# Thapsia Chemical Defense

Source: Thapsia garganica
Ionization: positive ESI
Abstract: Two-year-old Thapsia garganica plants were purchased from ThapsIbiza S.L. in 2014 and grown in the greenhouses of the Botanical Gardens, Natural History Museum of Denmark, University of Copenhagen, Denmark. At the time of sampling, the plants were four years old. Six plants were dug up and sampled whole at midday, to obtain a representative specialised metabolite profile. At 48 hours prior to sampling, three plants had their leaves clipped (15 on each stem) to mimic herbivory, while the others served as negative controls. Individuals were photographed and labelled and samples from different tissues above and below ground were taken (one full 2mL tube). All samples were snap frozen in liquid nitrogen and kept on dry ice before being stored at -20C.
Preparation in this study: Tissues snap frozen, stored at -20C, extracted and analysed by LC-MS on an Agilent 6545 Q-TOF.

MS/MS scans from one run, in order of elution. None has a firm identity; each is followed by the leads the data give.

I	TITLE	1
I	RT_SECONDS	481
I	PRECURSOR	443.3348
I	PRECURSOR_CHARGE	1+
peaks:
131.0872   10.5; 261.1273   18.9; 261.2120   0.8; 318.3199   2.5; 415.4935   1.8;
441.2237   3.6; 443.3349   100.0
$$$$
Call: Ion formula probably C23H48NaO6+. This scan alone may not settle the call.

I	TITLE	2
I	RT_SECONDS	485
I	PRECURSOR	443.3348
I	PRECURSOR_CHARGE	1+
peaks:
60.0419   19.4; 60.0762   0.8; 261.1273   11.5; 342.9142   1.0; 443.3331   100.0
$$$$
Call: Ion formula probably C23H48NaO6+. This scan alone may not settle the call.

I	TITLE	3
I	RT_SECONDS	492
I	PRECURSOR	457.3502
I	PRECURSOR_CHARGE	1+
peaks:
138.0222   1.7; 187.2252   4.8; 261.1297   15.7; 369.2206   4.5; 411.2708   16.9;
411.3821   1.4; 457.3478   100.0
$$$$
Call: Ion formula probably C24H50NaO6+. This scan alone may not settle the call.

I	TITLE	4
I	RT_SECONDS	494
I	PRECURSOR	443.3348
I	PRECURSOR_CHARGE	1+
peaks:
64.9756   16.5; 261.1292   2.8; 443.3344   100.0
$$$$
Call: Ion formula probably C23H48NaO6+. This scan alone may not settle the call.

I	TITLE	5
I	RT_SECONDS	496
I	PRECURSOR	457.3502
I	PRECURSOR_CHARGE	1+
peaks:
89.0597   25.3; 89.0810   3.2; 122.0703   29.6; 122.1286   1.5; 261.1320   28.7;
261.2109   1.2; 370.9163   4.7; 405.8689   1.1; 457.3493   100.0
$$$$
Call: Ion formula probably C24H50NaO6+. This scan alone may not settle the call. Confidence 0.70.
Possible structures for C24H50O6 [M+Na]+ (probability): 0.25 CCCCCCCCCCCCCCOCCOCCOCCOCCOCCO; 0.75 none of these

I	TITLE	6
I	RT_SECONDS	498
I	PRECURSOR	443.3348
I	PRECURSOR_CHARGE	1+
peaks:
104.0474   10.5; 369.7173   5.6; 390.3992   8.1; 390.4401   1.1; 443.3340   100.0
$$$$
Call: Ion formula probably C23H48NaO6+. This scan alone may not settle the call.

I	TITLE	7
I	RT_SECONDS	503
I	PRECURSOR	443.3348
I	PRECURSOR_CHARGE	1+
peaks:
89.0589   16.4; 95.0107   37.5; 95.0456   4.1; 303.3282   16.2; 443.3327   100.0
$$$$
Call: Ion formula probably C23H48NaO6+. This scan alone may not settle the call. Confidence 0.80.
Possible structures for C23H48O6 [M+Na]+ (probability): 0.19 2-[2-[2-[2-(2-tridecoxyethoxy)ethoxy]ethoxy]ethoxy]ethanol, CCCCCCCCCCCCCOCCOCCOCCOCCOCCO; 0.81 none of these
Fragment ions: 443.3327 C23H48NaO6+ (precursor); 95.0456 C4H8NaO+

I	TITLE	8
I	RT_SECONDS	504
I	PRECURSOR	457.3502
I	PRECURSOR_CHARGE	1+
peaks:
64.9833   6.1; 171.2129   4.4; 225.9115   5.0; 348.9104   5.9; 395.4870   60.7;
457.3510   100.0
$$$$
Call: Ion formula probably C24H50NaO6+. This scan alone may not settle the call.

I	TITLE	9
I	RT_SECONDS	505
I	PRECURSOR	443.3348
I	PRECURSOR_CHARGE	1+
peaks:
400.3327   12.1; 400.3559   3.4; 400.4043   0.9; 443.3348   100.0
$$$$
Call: Ion formula probably C23H48NaO6+. This scan alone may not settle the call.

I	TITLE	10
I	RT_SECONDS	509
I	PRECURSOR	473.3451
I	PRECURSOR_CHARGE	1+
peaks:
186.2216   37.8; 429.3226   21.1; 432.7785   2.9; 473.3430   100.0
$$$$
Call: Ion formula probably C24H50NaO7+. This scan alone may not settle the call.

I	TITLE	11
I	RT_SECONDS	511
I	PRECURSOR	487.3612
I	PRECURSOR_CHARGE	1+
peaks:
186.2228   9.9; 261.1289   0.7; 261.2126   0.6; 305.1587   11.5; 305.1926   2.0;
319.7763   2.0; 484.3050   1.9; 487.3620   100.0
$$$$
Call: Ion formula probably C25H52NaO7+. This scan alone may not settle the call.

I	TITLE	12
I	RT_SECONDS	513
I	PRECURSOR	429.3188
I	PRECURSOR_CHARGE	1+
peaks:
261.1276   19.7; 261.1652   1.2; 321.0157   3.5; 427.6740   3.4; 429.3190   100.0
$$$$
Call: Ion formula probably C22H46NaO6+. This scan alone may not settle the call.

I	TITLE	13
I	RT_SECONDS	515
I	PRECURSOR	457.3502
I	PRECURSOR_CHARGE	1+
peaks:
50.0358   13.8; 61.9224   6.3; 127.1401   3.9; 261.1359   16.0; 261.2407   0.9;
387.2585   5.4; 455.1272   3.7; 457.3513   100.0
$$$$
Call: Ion formula probably C24H50NaO6+. This scan alone may not settle the call.

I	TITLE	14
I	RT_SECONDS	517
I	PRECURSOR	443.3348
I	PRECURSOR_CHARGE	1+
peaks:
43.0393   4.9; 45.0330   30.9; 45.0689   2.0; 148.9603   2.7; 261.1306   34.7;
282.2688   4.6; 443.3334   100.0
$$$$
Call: Ion formula probably C23H48NaO6+. This scan alone may not settle the call. Confidence 0.86.
Possible structures for C23H48O6 [M+Na]+ (probability): 0.22 2-[2-[2-[2-(2-tridecoxyethoxy)ethoxy]ethoxy]ethoxy]ethanol, CCCCCCCCCCCCCOCCOCCOCCOCCOCCO; 0.04 CC(C)CCCCCCCCCCOCCOCCOCCOCCOCCO; 0.03 CCCCCCCCCC(CCC)OCCOCCOCCOCCOCCO; 0.71 none of these
Fragment ions: 443.3334 C23H48NaO6+ (precursor); 261.1306 C10H22NaO6+; 45.0689 C3H9+; 45.0330 C2H5O+

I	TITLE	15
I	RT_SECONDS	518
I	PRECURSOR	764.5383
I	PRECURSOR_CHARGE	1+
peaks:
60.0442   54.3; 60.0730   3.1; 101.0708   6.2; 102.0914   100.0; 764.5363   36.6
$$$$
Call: By mass alone: 102.0914 C5H12NO+, 101.0708 C4H9N2O+, 60.0442 C2H6NO+.

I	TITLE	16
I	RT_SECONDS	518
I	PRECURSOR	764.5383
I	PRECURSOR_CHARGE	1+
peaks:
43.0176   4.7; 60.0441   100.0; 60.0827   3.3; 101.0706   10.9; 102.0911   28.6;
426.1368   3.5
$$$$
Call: By mass alone: 102.0911 C5H12NO+, 101.0706 C4H9N2O+, 60.0441 C2H6NO+.

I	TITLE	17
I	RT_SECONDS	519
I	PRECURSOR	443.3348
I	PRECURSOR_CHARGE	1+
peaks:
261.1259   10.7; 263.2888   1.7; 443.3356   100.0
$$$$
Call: Ion formula probably C23H48NaO6+. This scan alone may not settle the call.

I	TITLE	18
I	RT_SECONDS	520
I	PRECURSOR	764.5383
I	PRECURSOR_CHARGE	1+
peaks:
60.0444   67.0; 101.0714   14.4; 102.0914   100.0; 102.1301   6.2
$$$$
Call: By mass alone: 102.0914 C5H12NO+, 101.0714 C4H9N2O+, 60.0444 C2H6NO+.

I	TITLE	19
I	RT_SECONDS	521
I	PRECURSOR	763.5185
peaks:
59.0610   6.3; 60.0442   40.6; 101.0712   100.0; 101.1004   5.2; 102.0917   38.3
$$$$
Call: By mass alone: 102.0917 C5H12NO+, 101.0712 C4H9N2O+, 60.0442 C2H6NO+, 59.0610 C2H7N2+.
